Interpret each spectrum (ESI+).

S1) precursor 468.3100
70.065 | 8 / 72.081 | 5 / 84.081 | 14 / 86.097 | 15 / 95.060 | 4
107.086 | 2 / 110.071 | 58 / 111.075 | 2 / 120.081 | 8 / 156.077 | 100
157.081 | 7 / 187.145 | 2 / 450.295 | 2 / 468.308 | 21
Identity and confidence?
Tentative composition C24H42N3O6+. This scan alone may not settle the call. Confidence 0.51. Observed at 2.9 min.
Peak assignments: 468.308 = C24H42N3O6+ precursor; 156.077 = C6H10N3O2+; 120.081 = C8H10N+; 110.071 = C5H8N3+; 86.097 = C5H12N+; 84.081 = C5H10N+; 72.081 = C4H10N+; 70.065 = C4H8N+

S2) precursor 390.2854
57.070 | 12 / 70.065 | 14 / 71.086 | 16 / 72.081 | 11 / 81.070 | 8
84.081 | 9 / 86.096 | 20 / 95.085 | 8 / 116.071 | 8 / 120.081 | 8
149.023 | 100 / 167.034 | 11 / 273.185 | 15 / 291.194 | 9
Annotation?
Tentative composition C20H40NO6+. This scan alone may not settle the call. Confidence 0.67. Observed at 2.9 min.
Peak assignments: 291.194 = C18H27O3+; 273.185 = C18H25O2+; 167.034 = C8H7O4+; 149.023 = C8H5O3+; 120.081 = C8H10N+; 116.071 = C5H10NO2+; 95.085 = C7H11+; 86.096 = C5H12N+; 84.081 = C5H10N+; 81.070 = C6H9+; 72.081 = C4H10N+; 71.086 = C5H11+; 70.065 = C4H8N+; 57.070 = C4H9+

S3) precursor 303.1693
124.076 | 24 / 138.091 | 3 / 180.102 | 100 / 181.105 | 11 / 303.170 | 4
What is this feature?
Tentative composition C17H23N2O3+. Confidence 0.53. Observed at 3.0 min.
Peak assignments: 303.170 = C17H23N2O3+ precursor; 180.102 = C10H14NO2+; 124.076 = C7H10NO+

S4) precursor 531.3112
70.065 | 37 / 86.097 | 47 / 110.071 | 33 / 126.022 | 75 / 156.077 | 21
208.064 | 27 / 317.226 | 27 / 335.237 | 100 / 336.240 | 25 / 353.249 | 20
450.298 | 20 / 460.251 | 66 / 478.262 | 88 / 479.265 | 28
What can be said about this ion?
Tentatively 7-oxo-taurodeoxycholate, CC(CCC(=O)NCCS(=O)(=O)O)C1CCC2C3C(=O)CC4CC(O)CCC4(C)C3CC(O)C12C or a related isomer (C26H43NO7S, [M+NH4]+). Likely class: Steroids and steroid derivatives. Confidence 0.51. Observed at 3.0 min.
Peak assignments: 478.262 = C26H40NO5S+; 460.251 = C26H38NO4S+; 450.298 = C26H42O6+•; 208.064 = C7H14NO4S+; 126.022 = C2H8NO3S+; 86.097 = C5H12N+; 70.065 = C4H8N+
Structure candidates for C26H43NO7S [M+NH4]+, most likely first: 7-oxo-taurodeoxycholate, CC(CCC(=O)NCCS(=O)(=O)O)C1CCC2C3C(=O)CC4CC(O)CCC4(C)C3CC(O)C12C (0.39); other (0.61)

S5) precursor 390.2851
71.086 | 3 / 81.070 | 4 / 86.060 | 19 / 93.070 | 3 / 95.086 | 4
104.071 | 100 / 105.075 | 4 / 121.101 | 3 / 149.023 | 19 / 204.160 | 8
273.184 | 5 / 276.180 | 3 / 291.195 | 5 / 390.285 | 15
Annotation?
Tentative composition C20H40NO6+. This scan alone may not settle the call. Confidence 0.65. Observed at 3.1 min.
Peak assignments: 390.285 = C20H40NO6+ precursor; 291.195 = C18H27O3+; 273.184 = C18H25O2+; 204.160 = C10H22NO3+; 149.023 = C8H5O3+; 104.071 = C4H10NO2+; 95.086 = C7H11+; 86.060 = C4H8NO+; 81.070 = C6H9+

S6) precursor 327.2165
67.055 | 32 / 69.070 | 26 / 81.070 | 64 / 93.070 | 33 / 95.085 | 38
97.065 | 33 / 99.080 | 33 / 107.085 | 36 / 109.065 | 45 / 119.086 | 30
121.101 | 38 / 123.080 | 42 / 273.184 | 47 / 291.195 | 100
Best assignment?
C18H31O5+; most likely C18H30O5 as [M+H]+. No structure assigned. Confidence 0.80. Observed at 3.1 min.
Peak assignments: 291.195 = C18H27O3+; 273.184 = C18H25O2+; 123.080 = C8H11O+; 119.086 = C9H11+; 109.065 = C7H9O+; 107.085 = C8H11+; 99.080 = C6H11O+; 97.065 = C6H9O+; 95.085 = C7H11+; 93.070 = C7H9+; 81.070 = C6H9+; 69.070 = C5H9+; 67.055 = C5H7+

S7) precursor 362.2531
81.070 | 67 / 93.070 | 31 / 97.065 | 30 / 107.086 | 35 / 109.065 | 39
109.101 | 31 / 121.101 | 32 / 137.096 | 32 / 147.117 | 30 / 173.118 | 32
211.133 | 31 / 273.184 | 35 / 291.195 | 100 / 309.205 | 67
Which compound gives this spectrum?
Tentatively delta14-9-PhytoF, CCC(O)C=CC(O)C1CC(O)C(CCCCCCCC(=O)O)O1 or a related isomer (C18H32O6, [M+NH4]+). Confidence 0.59. Observed at 3.1 min.
Peak assignments: 309.205 = C18H29O4+; 291.195 = C18H27O3+; 273.184 = C18H25O2+; 173.118 = C9H17O3+; 147.117 = C11H15+; 137.096 = C9H13O+; 109.101 = C8H13+; 109.065 = C7H9O+; 107.086 = C8H11+; 97.065 = C6H9O+; 93.070 = C7H9+; 81.070 = C6H9+
Structure candidates for C18H32O6 [M+NH4]+, most likely first: delta14-10-PhytoF, CCC(O)C=CC1OC(C(O)CCCCCCCC(=O)O)CC1O (0.13); delta14-9-PhytoF, CCC(O)C=CC(O)C1CC(O)C(CCCCCCCC(=O)O)O1 (0.09); delta10-13-PhytoF, CCC1OC(C(O)C=CC(O)CCCCCCCC(=O)O)CC1O (0.04); FA 18:2+4O, CCC(O)C1CC(O)C(C=CC(O)CCCCCCCC(=O)O)O1 (0.04); other (0.70)

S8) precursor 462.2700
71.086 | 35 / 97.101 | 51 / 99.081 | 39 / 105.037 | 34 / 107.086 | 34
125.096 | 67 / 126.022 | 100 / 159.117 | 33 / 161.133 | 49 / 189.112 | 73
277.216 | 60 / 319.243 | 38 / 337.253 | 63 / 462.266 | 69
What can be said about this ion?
Tentative composition C26H40NO4S+. The call may need more than this one scan. Confidence 0.65. Observed at 3.2 min.
Peak assignments: 462.266 = C26H40NO4S+ precursor; 337.253 = C24H33O+; 319.243 = C24H31+; 277.216 = C18H29O2+; 189.112 = C9H17O4+; 161.133 = C12H17+; 159.117 = C12H15+; 126.022 = C2H8NO3S+; 125.096 = C8H13O+; 107.086 = C8H11+; 105.037 = C4H9OS+; 99.081 = C6H11O+; 97.101 = C7H13+; 71.086 = C5H11+

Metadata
Organism or sample type: Mus musculus
MS platform: Q Exactive
Preparation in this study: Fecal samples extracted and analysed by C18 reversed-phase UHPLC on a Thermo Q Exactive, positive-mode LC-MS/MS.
This injection: time: day 2 of sleep disruption; medium: regular chow diet; latitude and longitude as deposited: 42.06 N, 87.67 W; strain: C57BL/6N; material: feces; method: C18 RP UHPLC, Q Exactive, positive mode; treatment: control (no sleep disruption)
Data set: ONR MouseStudy
